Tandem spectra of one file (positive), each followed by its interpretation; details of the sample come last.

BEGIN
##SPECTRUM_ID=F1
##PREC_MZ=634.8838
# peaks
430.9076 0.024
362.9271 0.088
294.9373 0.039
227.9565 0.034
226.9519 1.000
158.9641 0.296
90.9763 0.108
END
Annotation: Likely inorganic or metal-containing ion. Retention time: 12.1 min.

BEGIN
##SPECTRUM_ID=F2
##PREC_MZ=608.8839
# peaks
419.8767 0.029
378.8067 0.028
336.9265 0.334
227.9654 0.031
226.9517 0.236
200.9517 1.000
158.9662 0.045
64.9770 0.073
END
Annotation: Likely inorganic or metal-containing ion. Retention time: 12.1 min.

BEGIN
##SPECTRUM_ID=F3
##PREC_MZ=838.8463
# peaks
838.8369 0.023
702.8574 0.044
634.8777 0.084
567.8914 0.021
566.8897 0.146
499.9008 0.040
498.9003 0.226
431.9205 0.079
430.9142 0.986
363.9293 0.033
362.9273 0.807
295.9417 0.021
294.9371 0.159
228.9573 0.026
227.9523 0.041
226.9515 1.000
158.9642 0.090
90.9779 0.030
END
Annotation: Reads as salt cluster ion (C12H8O20F6Na11+). Retention time: 12.1 min.

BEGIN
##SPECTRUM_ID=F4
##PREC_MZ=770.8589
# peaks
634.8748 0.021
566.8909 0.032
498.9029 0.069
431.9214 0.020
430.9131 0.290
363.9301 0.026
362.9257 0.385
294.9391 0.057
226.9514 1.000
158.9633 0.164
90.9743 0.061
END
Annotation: Reads as salt cluster ion (C11H7O18F6Na10+). A better scan would help confirm this. Retention time: 12.1 min.

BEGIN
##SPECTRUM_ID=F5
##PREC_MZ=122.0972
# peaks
122.0951 0.443 [precursor]
120.0802 0.393
108.0742 0.038
107.0716 0.448
106.0645 1.000 [C7H8N+]
105.0441 0.100
96.0441 0.034
95.0487 0.053
94.0634 0.036
92.0486 0.087 [C6H6N+]
91.0441 0.028
81.0694 0.031
80.0504 0.103 [C5H6N+]
79.0536 0.384 [C6H7+]
78.0330 0.046 [C5H4N+]
77.0385 0.274 [C6H5+]
END
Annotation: C8H12N+; most likely C8H11N as [M+H]+. No structure assigned. Retention time: 12.1 min.
Chance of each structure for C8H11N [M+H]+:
- 2,4,6-Trimethylpyridine, Cc1cc(C)nc(C)c1: 0.21
- 3,5-Xylidine, Cc1cc(C)cc(N)c1: 0.04
- 2,3-Xylidine, Cc1cccc(N)c1C: 0.03
- 2,4-Dimethylaniline, Cc1ccc(N)c(C)c1: 0.03
- something else: 0.69

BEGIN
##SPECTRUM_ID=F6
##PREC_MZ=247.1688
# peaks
165.1130 0.054 [C8H13N4+]
148.0867 0.203 [C8H10N3+]
125.0889 0.064
124.0866 1.000 [C6H10N3+]
107.0592 0.101 [C6H7N2+]
83.0599 0.066 [C4H7N2+]
66.0342 0.025
END
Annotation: Ion formula probably C12H19N6+. Retention time: 12.1 min.

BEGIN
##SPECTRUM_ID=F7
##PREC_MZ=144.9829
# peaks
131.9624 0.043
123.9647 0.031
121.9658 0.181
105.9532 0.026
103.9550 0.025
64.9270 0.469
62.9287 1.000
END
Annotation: Likely inorganic or metal-containing ion. Retention time: 12.1 min.

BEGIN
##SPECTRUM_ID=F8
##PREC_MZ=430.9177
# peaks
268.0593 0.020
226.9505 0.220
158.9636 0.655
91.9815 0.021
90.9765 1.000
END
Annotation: Reads as salt cluster ion (C6H6O12Na7+). Retention time: 12.1 min.

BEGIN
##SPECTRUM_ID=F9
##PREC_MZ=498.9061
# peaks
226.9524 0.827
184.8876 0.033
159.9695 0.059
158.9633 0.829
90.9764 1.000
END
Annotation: Reads as salt cluster ion (C7H3O10F6Na6+). Retention time: 12.2 min.

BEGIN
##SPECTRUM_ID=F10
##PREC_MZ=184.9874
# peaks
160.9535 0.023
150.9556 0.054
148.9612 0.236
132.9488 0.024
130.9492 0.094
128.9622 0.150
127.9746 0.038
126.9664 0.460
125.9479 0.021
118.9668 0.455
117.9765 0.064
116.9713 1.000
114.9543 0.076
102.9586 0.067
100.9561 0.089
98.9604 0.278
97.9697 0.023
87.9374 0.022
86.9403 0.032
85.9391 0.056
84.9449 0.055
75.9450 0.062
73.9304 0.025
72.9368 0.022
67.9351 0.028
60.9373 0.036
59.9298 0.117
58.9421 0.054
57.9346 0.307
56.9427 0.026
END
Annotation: Likely inorganic or metal-containing ion. Retention time: 12.2 min.

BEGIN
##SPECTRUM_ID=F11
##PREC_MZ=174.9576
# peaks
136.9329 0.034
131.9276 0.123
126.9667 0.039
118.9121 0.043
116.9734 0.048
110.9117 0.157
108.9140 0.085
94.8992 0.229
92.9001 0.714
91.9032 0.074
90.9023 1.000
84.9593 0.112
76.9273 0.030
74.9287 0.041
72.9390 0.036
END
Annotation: Likely inorganic or metal-containing ion. Retention time: 12.2 min.

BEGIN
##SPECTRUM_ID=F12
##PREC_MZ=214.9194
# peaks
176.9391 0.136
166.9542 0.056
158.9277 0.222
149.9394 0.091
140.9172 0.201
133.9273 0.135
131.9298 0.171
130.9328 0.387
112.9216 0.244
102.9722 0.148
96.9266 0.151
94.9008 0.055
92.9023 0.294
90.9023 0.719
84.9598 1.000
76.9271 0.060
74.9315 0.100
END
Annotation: Likely inorganic or metal-containing ion. Retention time: 12.2 min.

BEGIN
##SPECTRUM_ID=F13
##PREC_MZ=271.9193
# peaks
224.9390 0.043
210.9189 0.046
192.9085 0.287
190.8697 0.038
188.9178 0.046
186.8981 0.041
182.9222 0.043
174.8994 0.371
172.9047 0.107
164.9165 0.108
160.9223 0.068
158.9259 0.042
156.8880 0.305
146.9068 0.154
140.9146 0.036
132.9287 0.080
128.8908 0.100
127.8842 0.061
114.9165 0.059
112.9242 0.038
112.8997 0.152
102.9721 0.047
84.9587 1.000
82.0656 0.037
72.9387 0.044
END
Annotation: Likely inorganic or metal-containing ion. Retention time: 12.2 min.

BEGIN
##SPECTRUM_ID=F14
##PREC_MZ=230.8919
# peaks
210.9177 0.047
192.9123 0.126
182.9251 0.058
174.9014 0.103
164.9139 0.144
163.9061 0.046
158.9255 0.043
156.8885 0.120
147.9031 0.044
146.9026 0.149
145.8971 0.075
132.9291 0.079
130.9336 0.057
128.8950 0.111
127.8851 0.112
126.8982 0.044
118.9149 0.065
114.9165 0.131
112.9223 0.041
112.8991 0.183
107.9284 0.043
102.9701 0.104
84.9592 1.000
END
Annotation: Likely inorganic or metal-containing ion. Retention time: 12.3 min.

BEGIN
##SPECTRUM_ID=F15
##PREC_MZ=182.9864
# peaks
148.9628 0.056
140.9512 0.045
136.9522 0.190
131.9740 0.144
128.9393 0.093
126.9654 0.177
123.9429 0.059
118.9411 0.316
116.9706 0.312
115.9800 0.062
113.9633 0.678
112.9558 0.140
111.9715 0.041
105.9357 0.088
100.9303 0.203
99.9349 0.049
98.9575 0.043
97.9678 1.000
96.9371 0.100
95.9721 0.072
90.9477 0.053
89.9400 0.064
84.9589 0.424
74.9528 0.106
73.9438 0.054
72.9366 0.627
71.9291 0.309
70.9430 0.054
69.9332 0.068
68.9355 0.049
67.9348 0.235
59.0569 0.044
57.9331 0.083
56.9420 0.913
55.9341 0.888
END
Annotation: Likely inorganic or metal-containing ion. Retention time: 12.3 min.

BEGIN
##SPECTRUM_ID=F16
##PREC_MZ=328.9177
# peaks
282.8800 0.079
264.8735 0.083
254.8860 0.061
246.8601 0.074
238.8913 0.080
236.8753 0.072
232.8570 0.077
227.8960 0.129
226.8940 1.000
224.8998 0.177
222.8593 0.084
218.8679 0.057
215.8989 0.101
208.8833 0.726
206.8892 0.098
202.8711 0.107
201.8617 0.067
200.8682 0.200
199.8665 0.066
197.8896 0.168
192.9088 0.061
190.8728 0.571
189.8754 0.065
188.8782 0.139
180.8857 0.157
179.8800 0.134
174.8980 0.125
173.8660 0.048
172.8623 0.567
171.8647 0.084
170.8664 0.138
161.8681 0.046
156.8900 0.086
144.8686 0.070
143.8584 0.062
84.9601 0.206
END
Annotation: Likely inorganic or metal-containing ion. Retention time: 12.3 min.

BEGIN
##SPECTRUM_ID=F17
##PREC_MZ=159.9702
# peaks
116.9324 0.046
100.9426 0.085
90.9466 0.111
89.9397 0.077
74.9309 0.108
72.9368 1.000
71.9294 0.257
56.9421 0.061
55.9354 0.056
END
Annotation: Likely inorganic or metal-containing ion. Retention time: 12.4 min.

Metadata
Organism: Homo sapiens
Instrument: maXis
Preparation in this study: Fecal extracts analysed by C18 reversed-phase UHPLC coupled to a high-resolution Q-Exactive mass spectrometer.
Material: feces
Clinical group: healthy
Study: IBD Severity Part 2 Human Samples
MassIVE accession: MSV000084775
